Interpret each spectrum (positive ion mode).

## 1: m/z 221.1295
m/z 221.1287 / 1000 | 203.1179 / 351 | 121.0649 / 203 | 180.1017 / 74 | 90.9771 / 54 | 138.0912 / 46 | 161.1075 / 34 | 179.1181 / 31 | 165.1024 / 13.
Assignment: C12H17N2O2+; most likely C12H16N2O2 as [M+H]+. No structure assigned. Observed at 264 s.
Peak formulas, by exact mass: m/z 121.0649 C8H9O+; m/z 138.0912 C8H12NO+ (loss of C4H5NO); m/z 161.1075 C10H13N2+ (loss of C2H4O2); m/z 179.1181 C10H15N2O+ (loss of C2H2O); m/z 180.1017 C10H14NO2+ (loss of C2H3N); m/z 203.1179 C12H15N2O+ (loss of H2O); m/z 221.1287 C12H17N2O2+ (precursor)

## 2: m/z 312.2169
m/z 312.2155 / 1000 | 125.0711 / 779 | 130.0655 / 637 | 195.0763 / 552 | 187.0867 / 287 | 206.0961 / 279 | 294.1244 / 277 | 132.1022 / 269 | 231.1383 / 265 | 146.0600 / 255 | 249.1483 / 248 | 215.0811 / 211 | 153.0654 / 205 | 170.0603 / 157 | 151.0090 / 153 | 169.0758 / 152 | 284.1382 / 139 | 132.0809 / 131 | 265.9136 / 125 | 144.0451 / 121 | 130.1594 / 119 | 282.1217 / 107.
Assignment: Best ion formula, uncertain: C17H30NO4+. Another ion of the same compound would help confirm this. Observed at 270 s.

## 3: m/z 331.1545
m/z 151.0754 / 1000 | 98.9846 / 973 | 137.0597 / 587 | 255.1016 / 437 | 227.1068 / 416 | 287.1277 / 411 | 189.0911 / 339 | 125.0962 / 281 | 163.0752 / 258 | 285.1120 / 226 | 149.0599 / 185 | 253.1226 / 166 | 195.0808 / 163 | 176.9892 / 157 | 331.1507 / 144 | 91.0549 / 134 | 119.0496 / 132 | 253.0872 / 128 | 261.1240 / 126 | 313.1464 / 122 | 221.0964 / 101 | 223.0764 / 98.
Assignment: C19H23O5+; most likely C19H22O5 as [M+H]+. No structure assigned. Observed at 270 s.
Peak formulas, by exact mass: m/z 91.0549 C7H7+; m/z 119.0496 C8H7O+; m/z 125.0962 C8H13O+; m/z 137.0597 C8H9O2+; m/z 149.0599 C9H9O2+; m/z 151.0754 C9H11O2+; m/z 163.0752 C10H11O2+; m/z 189.0911 C12H13O2+; m/z 195.0808 C14H11O+; m/z 221.0964 C16H13O+; m/z 227.1068 C15H15O2+; m/z 253.1226 C17H17O2+ (loss of C2H6O3); m/z 255.1016 C16H15O3+ (loss of C3H8O2); m/z 285.1120 C17H17O4+ (loss of C2H6O); m/z 287.1277 C17H19O4+ (loss of C2H4O); m/z 331.1507 C19H23O5+ (precursor)

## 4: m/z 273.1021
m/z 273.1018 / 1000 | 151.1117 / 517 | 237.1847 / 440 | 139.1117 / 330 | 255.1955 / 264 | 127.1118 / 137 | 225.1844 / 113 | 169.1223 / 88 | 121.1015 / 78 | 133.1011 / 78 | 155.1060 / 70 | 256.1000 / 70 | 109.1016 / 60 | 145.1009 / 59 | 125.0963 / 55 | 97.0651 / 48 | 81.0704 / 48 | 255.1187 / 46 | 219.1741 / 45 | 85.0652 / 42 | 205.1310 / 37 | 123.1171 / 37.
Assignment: Low-mass fragments fit 145.1009 C11H13+, 133.1011 C10H13+, 127.1118 C8H15O+, 125.0963 C8H13O+, 123.1171 C9H15+, 121.1015 C9H13+, 109.1016 C8H13+, 97.0651 C6H9O+, 85.0652 C5H9O+, 81.0704 C6H9+. Observed at 272 s.

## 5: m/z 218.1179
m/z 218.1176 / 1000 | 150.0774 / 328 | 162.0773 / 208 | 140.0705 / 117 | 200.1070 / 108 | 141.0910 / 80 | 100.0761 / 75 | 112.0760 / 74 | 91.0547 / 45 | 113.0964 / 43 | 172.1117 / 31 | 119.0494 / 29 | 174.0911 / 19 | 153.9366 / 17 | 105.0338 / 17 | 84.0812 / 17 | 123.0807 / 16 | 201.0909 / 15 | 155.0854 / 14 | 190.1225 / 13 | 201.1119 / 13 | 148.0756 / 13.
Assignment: C13H16NO2+; most likely C13H15NO2 as [M+H]+. No structure assigned. Observed at 274 s.
Peak formulas, by exact mass: m/z 84.0812 C5H10N+; m/z 91.0547 C7H7+; m/z 100.0761 C5H10NO+; m/z 105.0338 C7H5O+; m/z 112.0760 C6H10NO+; m/z 113.0964 C7H13O+; m/z 119.0494 C8H7O+ (loss of C5H9NO); m/z 123.0807 C8H11O+ (loss of C5H5NO); m/z 140.0705 C7H10NO2+ (loss of C6H6); m/z 141.0910 C8H13O2+ (loss of C5H3N); m/z 155.0854 C12H11+ (loss of CH5NO2); m/z 172.1117 C12H14N+ (loss of CH2O2); m/z 174.0911 C11H12NO+ (loss of C2H4O); m/z 190.1225 C12H16NO+ (loss of CO); m/z 200.1070 C13H14NO+ (loss of H2O); m/z 201.0909 C13H13O2+ (loss of NH3); m/z 218.1176 C13H16NO2+ (precursor)
Ranked candidates for C13H15NO2 [M+H]+: 0.35 1-phenacylpiperidin-2-one, O=C(CN1CCCCC1=O)c1ccccc1; 0.65 something else

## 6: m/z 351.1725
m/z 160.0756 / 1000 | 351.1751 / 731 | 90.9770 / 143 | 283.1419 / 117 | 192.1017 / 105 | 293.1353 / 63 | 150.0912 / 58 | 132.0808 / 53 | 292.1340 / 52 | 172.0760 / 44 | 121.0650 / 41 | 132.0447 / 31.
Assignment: Low-mass fragments fit 150.0912 C9H12NO+, 132.0808 C9H10N+. Observed at 277 s.

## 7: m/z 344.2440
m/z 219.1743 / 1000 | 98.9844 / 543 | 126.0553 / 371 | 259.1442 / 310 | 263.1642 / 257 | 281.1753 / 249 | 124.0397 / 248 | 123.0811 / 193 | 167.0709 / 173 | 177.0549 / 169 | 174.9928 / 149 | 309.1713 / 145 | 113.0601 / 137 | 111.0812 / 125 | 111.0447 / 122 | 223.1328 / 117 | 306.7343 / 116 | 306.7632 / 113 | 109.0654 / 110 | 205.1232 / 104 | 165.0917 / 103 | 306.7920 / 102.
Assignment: Low-mass fragments fit 126.0553 C6H8NO2+, 124.0397 C6H6NO2+, 123.0811 C8H11O+, 113.0601 C6H9O2+, 111.0812 C7H11O+, 111.0447 C6H7O2+, 109.0654 C7H9O+. Observed at 280 s.

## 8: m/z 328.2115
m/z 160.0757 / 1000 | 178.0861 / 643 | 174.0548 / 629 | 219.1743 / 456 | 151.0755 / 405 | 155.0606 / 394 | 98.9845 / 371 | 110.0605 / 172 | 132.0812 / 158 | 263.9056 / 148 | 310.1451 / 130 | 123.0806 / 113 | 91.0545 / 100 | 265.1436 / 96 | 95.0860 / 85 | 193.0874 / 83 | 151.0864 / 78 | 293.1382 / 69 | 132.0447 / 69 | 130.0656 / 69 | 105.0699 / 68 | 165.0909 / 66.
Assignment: Best ion formula, uncertain: C17H30NO5+. Another ion of the same compound would help confirm this. Observed at 281 s.
Peak formulas, by exact mass: m/z 91.0545 C7H7+; m/z 95.0860 C7H11+; m/z 105.0699 C8H9+; m/z 110.0605 C6H8NO+; m/z 123.0806 C8H11O+; m/z 130.0656 C9H8N+; m/z 132.0447 C8H6NO+; m/z 132.0812 C9H10N+; m/z 151.0755 C9H11O2+; m/z 160.0757 C10H10NO+; m/z 165.0909 C10H13O2+; m/z 174.0548 C10H8NO2+; m/z 178.0861 C10H12NO2+; m/z 219.1743 C15H23O+; m/z 265.1436 C15H21O4+ (loss of C2H9NO)

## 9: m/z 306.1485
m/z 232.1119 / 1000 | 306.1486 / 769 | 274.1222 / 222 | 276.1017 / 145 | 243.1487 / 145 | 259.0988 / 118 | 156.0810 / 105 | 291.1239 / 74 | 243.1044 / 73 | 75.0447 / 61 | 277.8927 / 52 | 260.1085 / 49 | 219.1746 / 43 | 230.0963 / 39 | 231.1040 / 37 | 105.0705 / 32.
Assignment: Precursor loses CH4O to 274.1222. Candidate ion formulas, none certain: C20H20NO2+ (score 0.88, explains 71%). If right, neutral C20H19NO2, [M+H]+. Assuming C20H20NO2+: fragments: 276.1017 C18H14NO2+, 274.1222 C19H16NO+, 232.1119 C17H14N+, 156.0810 C11H10N+, 75.0447 C3H7O2+. Observed at 286 s.

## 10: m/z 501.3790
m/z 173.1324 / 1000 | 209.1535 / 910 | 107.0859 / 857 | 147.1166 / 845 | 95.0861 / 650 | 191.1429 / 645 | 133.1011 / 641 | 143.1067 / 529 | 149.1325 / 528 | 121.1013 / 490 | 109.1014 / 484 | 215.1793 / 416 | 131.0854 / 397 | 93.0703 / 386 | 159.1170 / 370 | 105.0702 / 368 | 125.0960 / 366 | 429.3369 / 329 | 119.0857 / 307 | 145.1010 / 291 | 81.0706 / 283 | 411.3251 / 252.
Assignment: Candidate ion formulas, none certain: C28H53O7+ (score 0.87, explains 100%). If right, neutral C28H52O7, [M+H]+. Assuming C28H53O7+: fragment formulas: 429.3369 C28H45O3+, 411.3251 C28H43O2+, 215.1793 C16H23+, 209.1535 C13H21O2+, 191.1429 C13H19O+, 173.1324 C13H17+, 159.1170 C12H15+, 149.1325 C11H17+, 147.1166 C11H15+, 145.1010 C11H13+, 143.1067 C8H15O2+, 133.1011 C10H13+, 131.0854 C10H11+, 125.0960 C8H13O+, 121.1013 C9H13+, 119.0857 C9H11+, 109.1014 C8H13+, 107.0859 C8H11+, 105.0702 C8H9+, 95.0861 C7H11+, 93.0703 C7H9+, 81.0706 C6H9+. Observed at 287 s.

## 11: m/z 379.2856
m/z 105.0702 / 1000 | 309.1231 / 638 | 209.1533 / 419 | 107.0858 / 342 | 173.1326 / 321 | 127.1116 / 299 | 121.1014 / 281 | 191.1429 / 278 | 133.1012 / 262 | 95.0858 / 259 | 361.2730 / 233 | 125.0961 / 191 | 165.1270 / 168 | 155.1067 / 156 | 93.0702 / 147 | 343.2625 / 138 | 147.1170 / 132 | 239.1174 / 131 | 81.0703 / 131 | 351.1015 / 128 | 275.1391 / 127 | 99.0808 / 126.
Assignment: Best ion formula, uncertain: C23H39O4+. Observed at 287 s.
Peak formulas, by exact mass: m/z 81.0703 C6H9+; m/z 93.0702 C7H9+; m/z 95.0858 C7H11+; m/z 99.0808 C6H11O+; m/z 105.0702 C8H9+; m/z 107.0858 C8H11+; m/z 121.1014 C9H13+; m/z 125.0961 C8H13O+; m/z 127.1116 C8H15O+; m/z 133.1012 C10H13+; m/z 147.1170 C11H15+; m/z 155.1067 C9H15O2+; m/z 165.1270 C11H17O+; m/z 173.1326 C13H17+; m/z 191.1429 C13H19O+; m/z 209.1533 C13H21O2+; m/z 343.2625 C23H35O2+ (loss of 2 H2O); m/z 361.2730 C23H37O3+ (loss of H2O)

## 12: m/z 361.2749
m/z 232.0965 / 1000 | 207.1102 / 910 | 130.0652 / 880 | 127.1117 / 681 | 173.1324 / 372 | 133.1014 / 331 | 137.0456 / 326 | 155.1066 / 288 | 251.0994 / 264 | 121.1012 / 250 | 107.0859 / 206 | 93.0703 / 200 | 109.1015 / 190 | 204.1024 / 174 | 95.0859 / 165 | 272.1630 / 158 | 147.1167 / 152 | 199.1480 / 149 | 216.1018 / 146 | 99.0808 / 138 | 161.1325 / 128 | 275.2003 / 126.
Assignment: Best ion formula, uncertain: C23H37O3+. Another ion of the same compound would help confirm this. Observed at 287 s.

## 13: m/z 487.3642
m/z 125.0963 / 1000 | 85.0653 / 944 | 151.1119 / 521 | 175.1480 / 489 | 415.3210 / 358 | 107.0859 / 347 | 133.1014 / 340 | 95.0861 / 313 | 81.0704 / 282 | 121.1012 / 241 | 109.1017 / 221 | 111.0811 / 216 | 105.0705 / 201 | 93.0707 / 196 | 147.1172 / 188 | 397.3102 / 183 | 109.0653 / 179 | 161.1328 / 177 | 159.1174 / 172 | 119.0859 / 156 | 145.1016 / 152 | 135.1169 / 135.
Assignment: Candidate ion formulas, none certain: C27H51O7+ (score 0.52, explains 96%). If right, neutral C27H50O7, [M+H]+. Assuming C27H51O7+: fragment formulas: 415.3210 C27H43O3+, 397.3102 C27H41O2+, 175.1480 C13H19+, 161.1328 C12H17+, 159.1174 C12H15+, 151.1119 C10H15O+, 147.1172 C11H15+, 145.1016 C11H13+, 135.1169 C10H15+, 133.1014 C10H13+, 125.0963 C8H13O+, 121.1012 C9H13+, 119.0859 C9H11+, 111.0811 C7H11O+, 109.1017 C8H13+, 109.0653 C7H9O+, 107.0859 C8H11+, 105.0705 C8H9+, 95.0861 C7H11+, 93.0707 C7H9+, 85.0653 C5H9O+, 81.0704 C6H9+. Observed at 287 s.

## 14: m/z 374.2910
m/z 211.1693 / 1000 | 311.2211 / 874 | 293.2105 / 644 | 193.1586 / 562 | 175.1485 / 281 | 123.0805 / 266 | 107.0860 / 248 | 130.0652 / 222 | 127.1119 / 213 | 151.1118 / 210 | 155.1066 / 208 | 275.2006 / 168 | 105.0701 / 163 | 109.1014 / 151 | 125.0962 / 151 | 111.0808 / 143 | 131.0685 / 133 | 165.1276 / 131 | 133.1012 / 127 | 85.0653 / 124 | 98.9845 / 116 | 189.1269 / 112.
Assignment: Candidate ion formulas, none certain: C20H40NO5+ (score 0.70, explains 96%). Assuming C20H40NO5+: peaks explained: 311.2211 C18H31O4+, 293.2105 C18H29O3+, 275.2006 C18H27O2+, 211.1693 C13H23O2+, 193.1586 C13H21O+, 189.1269 C13H17O+, 175.1485 C13H19+, 165.1276 C11H17O+, 155.1066 C9H15O2+, 151.1118 C10H15O+, 133.1012 C10H13+, 127.1119 C8H15O+, 125.0962 C8H13O+, 123.0805 C8H11O+, 111.0808 C7H11O+, 109.1014 C8H13+, 107.0860 C8H11+, 105.0701 C8H9+, 85.0653 C5H9O+. Observed at 289 s.

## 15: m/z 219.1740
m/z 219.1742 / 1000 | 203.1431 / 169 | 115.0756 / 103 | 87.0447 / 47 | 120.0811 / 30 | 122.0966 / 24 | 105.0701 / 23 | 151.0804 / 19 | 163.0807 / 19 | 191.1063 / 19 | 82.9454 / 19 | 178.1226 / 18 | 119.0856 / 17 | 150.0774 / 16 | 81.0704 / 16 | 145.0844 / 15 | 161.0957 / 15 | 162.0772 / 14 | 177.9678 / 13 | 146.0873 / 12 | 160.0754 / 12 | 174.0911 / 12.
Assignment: Low-mass fragments fit 119.0856 C9H11+, 105.0701 C8H9+, 81.0704 C6H9+. Observed at 292 s.

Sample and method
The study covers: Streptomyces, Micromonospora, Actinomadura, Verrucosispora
MS platform: Q Exactive
Strain: PTE-039
Material: bacterial culture crude extract
Time: 7 days
Extract: ethyl acetate
Method: Q Exactive, C18, positive mode
Medium: medium A1
Dataset: Bacterial extracts from Spur Estremadura
